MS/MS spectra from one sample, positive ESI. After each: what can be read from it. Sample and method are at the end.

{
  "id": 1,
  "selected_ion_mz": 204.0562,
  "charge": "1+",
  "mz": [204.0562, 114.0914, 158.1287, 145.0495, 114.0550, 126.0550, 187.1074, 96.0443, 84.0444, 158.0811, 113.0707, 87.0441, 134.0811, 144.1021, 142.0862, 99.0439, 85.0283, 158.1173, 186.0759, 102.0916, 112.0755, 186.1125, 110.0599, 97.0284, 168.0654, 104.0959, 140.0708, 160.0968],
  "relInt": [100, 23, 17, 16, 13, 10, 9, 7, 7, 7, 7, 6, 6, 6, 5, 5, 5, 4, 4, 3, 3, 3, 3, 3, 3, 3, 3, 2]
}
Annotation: Low-mass fragments fit 158.0811 C7H12NO3+, 142.0862 C7H12NO2+, 140.0708 C7H10NO2+, 126.0550 C6H8NO2+, 113.0707 C5H9N2O+. It comes off at 0.4 min.

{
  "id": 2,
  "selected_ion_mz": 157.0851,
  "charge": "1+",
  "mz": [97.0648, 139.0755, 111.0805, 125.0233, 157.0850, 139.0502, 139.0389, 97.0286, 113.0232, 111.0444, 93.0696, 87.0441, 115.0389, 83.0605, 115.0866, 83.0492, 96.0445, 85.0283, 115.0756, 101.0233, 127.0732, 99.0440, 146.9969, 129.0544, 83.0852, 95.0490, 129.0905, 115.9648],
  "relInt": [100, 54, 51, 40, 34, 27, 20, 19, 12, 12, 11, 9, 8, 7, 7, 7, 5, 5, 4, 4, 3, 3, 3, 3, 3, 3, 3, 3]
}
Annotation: C8H13O3+; most likely C8H12O3 as [M+H]+. No structure assigned. Estimated probability 0.81. It comes off at 0.4 min.
Peaks:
83.0492 C5H7O+ loss of C3H6O2
85.0283 C4H5O2+ loss of C4H8O
87.0441 C4H7O2+ loss of C4H6O
93.0696 C7H9+ loss of CH2O2 + H2O
97.0286 C5H5O2+ loss of C3H8O
97.0648 C6H9O+ loss of C2H4O2
111.0444 C6H7O2+ loss of C2H6O
111.0805 C7H11O+ loss of CH2O2
113.0232 C5H5O3+ loss of C3H8
115.0389 C5H7O3+ loss of C3H6
139.0755 C8H11O2+ loss of H2O
157.0850 C8H13O3+ (precursor)

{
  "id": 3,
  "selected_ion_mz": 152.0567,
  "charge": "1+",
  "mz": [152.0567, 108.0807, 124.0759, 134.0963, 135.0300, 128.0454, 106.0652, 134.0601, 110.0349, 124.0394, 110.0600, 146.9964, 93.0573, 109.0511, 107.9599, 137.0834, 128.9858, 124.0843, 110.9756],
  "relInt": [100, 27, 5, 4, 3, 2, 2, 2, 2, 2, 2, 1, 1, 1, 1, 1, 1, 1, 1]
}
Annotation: Composition C5H6N5O+; not identified further. It comes off at 0.4 min.

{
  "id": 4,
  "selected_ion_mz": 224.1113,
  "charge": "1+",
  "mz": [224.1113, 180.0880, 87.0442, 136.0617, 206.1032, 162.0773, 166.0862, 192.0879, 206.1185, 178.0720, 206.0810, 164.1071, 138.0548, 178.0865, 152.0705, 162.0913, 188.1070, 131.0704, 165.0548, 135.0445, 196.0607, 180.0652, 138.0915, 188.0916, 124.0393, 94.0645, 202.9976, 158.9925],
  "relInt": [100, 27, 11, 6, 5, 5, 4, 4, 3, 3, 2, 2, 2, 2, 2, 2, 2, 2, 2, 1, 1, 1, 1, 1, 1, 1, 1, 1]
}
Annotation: Low-mass fragments fit 164.1071 C10H14NO+, 131.0704 C6H11O3+, 87.0442 C4H7O2+. It comes off at 0.4 min.

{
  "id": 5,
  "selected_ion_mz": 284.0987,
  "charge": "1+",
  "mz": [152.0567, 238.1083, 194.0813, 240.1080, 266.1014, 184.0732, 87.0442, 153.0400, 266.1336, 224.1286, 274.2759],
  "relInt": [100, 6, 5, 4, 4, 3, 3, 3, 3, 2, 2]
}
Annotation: Tentatively Guanosine, Nc1nc2c(ncn2C2OC(CO)C(O)C2O)c(=O)[nH]1 or a related isomer (C10H13N5O5, [M+H]+). Class: Purine nucleosides. Estimated probability 0.54. It comes off at 0.4 min.
Peaks:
152.0567 C5H6N5O+ loss of C5H8O4
240.1080 C9H14N5O3+ loss of CO2
Candidates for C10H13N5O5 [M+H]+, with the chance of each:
Guanosine, Nc1nc2c(ncn2C2OC(CO)C(O)C2O)c(=O)[nH]1, p=0.38
something else, p=0.62

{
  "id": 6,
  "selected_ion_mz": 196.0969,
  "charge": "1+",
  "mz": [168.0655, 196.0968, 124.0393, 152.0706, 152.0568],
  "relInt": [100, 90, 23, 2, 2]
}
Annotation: C10H14NO3+; most likely C10H14NO3 as [M]+. No structure assigned. Estimated probability 0.84. It comes off at 0.4 min.
Peaks:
124.0393 C6H6NO2+ loss of C4H8O
168.0655 C8H10NO3+ loss of C2H4
196.0968 C10H14NO3+ (precursor)
Candidates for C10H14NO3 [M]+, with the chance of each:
CCOC(=O)c1ccc[n+](CCO)c1 (in silico), p=0.17
CCOC(=O)c1cc[n+](CCO)cc1 (in silico), p=0.04
something else, p=0.79

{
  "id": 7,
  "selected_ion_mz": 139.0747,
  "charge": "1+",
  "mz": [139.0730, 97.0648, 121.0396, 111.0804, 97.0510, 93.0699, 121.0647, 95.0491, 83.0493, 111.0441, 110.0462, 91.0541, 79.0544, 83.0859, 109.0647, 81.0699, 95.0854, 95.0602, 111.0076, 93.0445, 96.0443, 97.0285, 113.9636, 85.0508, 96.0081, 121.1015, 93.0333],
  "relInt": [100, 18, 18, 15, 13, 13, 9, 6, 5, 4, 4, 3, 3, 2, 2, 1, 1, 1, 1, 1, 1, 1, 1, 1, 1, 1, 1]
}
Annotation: Losses from the precursor: H2O to 121.0647, CO to 111.0804, C2H2O to 97.0648, CH2O2 to 93.0699. Low-mass fragments fit 121.0647 C8H9O+, 111.0804 C7H11O+, 111.0441 C6H7O2+, 109.0647 C7H9O+, 97.0648 C6H9O+, 97.0510 C3H5N4+, 95.0854 C7H11+, 95.0602 C5H7N2+, 95.0491 C6H7O+, 93.0699 C7H9+, 93.0445 C5H5N2+, 91.0541 C7H7+, 83.0859 C6H11+, 83.0493 C5H7O+, 81.0699 C6H9+, 79.0544 C6H7+. Commonly read as 91.0541 (benzyl or tropylium), though other structures fit. It comes off at 0.4 min.

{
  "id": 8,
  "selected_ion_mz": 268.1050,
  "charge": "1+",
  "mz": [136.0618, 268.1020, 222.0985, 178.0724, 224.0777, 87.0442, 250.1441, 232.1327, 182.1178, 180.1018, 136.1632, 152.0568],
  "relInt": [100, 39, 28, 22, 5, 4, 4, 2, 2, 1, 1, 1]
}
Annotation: [M+H]+ of C10H13N5O4; best candidate, uncertain: Adenosine, Nc1ncnc2c1ncn2C1OC(CO)C(O)C1O. Estimated probability 0.68. It comes off at 0.5 min.
Peaks:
87.0442 C4H7O2+ loss of C6H7N5O2
136.0618 C5H6N5+ loss of C5H8O4
178.0724 C7H8N5O+ loss of C3H6O3
222.0985 C9H12N5O2+ loss of CH2O2
224.0777 C8H10N5O3+ loss of C2H4O
268.1020 C10H14N5O4+ (precursor)
Candidates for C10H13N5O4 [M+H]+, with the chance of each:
Adenosine, Nc1ncnc2c1ncn2C1OC(CO)C(O)C1O, p=0.68
something else, p=0.32

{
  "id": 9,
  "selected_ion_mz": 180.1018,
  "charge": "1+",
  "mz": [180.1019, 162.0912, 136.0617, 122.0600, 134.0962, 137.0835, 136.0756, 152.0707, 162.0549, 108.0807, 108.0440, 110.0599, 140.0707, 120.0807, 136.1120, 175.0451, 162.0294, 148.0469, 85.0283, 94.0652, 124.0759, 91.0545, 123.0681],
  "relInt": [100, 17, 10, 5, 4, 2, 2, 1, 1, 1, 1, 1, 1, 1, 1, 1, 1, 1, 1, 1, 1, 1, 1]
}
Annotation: C10H14NO2+; most likely C10H13NO2 as [M+H]+. No structure assigned. Estimated probability 0.76. It comes off at 0.5 min.
Peaks:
108.0440 C6H6NO+ loss of C4H8O
108.0807 C7H10N+ loss of C3H4O2
122.0600 C7H8NO+ loss of C3H6O
134.0962 C9H12N+ loss of CH2O2
136.0756 C8H10NO+ loss of C2H4O
137.0835 C8H11NO+•
152.0707 C8H10NO2+ loss of C2H4
162.0912 C10H12NO+ loss of H2O
180.1019 C10H14NO2+ (precursor)
Candidates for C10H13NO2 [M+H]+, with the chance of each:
Maltoxazine, O=C1CCC2=C1N1CCCC1OC2, p=0.06
CC(O)=C1CC(=O)C2=C1CCCN2, p=0.04
something else, p=0.90

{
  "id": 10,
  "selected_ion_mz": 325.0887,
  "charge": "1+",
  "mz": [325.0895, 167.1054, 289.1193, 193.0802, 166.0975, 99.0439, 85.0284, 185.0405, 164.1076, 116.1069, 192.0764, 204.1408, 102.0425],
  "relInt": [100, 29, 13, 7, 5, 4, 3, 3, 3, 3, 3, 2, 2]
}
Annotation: Low-mass fragments fit 116.1069 C6H14NO+, 99.0439 C5H7O2+, 85.0284 C4H5O2+. It comes off at 0.5 min.

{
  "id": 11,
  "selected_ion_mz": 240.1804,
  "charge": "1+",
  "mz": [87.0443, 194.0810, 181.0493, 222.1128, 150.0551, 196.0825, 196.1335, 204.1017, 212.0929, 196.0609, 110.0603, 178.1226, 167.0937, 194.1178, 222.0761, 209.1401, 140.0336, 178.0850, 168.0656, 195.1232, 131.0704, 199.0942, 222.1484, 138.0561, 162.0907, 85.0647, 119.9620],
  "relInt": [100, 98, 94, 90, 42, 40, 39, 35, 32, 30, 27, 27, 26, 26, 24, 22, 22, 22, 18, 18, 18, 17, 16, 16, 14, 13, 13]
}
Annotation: Composition C10H26NO5+; not identified further. This scan alone may not settle the call. It comes off at 0.5 min.

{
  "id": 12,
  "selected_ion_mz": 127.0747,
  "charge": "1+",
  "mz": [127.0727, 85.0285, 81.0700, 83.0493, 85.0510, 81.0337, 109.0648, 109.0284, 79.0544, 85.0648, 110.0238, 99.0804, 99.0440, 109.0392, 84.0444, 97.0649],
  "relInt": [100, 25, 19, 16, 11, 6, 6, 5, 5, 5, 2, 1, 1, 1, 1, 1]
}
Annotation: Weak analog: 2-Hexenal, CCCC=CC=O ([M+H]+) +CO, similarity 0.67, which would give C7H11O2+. Losses from the precursor: H2O to 109.0648, C3H6 to 85.0285, CH2O2 to 81.0700, C2H6O to 81.0337. Low-mass fragments fit 109.0648 C7H9O+, 99.0804 C6H11O+, 85.0648 C5H9O+, 85.0285 C4H5O2+, 83.0493 C5H7O+, 81.0700 C6H9+, 81.0337 C5H5O+, 79.0544 C6H7+. It comes off at 0.5 min.

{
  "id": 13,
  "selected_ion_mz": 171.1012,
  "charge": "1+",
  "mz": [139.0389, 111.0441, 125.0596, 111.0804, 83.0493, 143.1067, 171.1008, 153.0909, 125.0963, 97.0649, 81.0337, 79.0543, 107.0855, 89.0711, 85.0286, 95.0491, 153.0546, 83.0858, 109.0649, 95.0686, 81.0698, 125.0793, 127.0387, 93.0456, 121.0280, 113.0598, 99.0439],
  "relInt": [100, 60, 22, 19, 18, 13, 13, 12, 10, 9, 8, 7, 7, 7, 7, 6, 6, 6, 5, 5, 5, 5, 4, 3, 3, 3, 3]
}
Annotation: C9H15O3+; most likely C9H14O3 as [M+H]+. No structure assigned. Estimated probability 0.81. It comes off at 0.5 min.
Peaks:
79.0543 C6H7+ loss of C3H8O3
81.0337 C5H5O+ loss of C4H10O2
81.0698 C6H9+ loss of C3H6O3
83.0493 C5H7O+ loss of C4H8O2
83.0858 C6H11+ loss of C3H4O3
85.0286 C4H5O2+ loss of C5H10O
95.0491 C6H7O+ loss of C3H8O2
97.0649 C6H9O+ loss of C3H6O2
107.0855 C8H11+ loss of CH2O2 + H2O
109.0649 C7H9O+ loss of C2H6O2
111.0441 C6H7O2+ loss of C3H8O
111.0804 C7H11O+ loss of C2H4O2
125.0596 C7H9O2+ loss of C2H6O
125.0963 C8H13O+ loss of CH2O2
143.1067 C8H15O2+ loss of CO
153.0909 C9H13O2+ loss of H2O
171.1008 C9H15O3+ (precursor)

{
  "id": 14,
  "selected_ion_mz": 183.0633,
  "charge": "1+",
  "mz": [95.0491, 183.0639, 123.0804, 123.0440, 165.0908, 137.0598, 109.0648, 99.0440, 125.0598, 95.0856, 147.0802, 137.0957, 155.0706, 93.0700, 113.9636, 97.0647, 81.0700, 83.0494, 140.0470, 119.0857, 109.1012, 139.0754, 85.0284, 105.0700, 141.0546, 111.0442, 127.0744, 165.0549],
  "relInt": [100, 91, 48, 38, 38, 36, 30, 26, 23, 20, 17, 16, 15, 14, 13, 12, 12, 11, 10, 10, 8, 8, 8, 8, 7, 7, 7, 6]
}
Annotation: Low-mass fragments fit 141.0546 C7H9O3+, 139.0754 C8H11O2+, 137.0598 C8H9O2+, 125.0598 C7H9O2+, 123.0804 C8H11O+, 123.0440 C7H7O2+, 111.0442 C6H7O2+, 109.0648 C7H9O+, 105.0700 C8H9+, 99.0440 C5H7O2+, 97.0647 C6H9O+, 95.0856 C7H11+, 95.0491 C6H7O+, 93.0700 C7H9+, 85.0284 C4H5O2+, 83.0494 C5H7O+, 81.0700 C6H9+. It comes off at 0.6 min.

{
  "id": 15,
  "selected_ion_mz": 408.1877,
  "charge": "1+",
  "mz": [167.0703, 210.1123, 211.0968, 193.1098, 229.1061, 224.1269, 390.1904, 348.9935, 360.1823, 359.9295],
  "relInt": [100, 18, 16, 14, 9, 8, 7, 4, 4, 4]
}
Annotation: Ion formula probably C17H30NO10+. Estimated probability 0.62. It comes off at 0.6 min.
Peaks:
167.0703 C9H11O3+
193.1098 C11H15NO2+•
210.1123 C11H16NO3+ loss of C6H14O7
211.0968 C11H15O4+ loss of C6H15NO6
229.1061 C11H17O5+ loss of C6H13NO5
Candidates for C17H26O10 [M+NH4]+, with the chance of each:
COc1cc(CC(O)CO)cc(OC)c1OC1OC(CO)C(O)C(O)C1O, p=0.21
something else, p=0.79

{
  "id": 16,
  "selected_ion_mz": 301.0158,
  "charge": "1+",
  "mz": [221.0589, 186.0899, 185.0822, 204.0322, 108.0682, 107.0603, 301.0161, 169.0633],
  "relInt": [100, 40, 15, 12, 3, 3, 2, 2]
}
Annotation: Tentative formulas, best first: C10H10ClN4O3S+ 0.40. Losses from the precursor: SO3 to 221.0589. It comes off at 0.6 min.

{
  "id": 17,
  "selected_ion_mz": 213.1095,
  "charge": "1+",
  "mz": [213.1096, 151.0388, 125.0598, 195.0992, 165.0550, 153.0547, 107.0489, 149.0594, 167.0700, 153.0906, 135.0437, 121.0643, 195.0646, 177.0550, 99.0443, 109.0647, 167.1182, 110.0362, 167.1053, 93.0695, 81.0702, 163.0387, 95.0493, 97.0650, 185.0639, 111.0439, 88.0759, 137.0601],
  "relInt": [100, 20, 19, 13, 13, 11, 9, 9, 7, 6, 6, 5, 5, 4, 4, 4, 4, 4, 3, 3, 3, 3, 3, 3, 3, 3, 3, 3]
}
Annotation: Ion formula probably C9H18NaO4+. This spectrum alone may not be enough to confirm it. It comes off at 0.6 min.

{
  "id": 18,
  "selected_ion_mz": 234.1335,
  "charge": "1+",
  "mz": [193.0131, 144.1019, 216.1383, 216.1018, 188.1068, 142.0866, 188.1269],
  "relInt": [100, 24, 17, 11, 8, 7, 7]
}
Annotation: Ion formula probably C10H20NO5+. This scan alone may not settle the call. It comes off at 0.6 min.

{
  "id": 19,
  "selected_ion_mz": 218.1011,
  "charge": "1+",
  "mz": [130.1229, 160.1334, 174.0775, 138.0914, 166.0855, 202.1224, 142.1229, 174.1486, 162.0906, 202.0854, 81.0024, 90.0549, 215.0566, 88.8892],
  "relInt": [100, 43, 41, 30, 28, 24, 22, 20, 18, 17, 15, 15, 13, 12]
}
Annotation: Low-mass fragments fit 174.0775 C8H8N5+, 142.1229 C8H16NO+, 138.0914 C8H12NO+, 130.1229 C7H16NO+, 90.0549 C3H8NO2+. It comes off at 0.6 min.

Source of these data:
Organism listed for the study: Homo sapiens
Mass spectrometer: Q Exactive
Sample: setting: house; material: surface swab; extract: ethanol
Project: Homechem LCMS data
Keywords: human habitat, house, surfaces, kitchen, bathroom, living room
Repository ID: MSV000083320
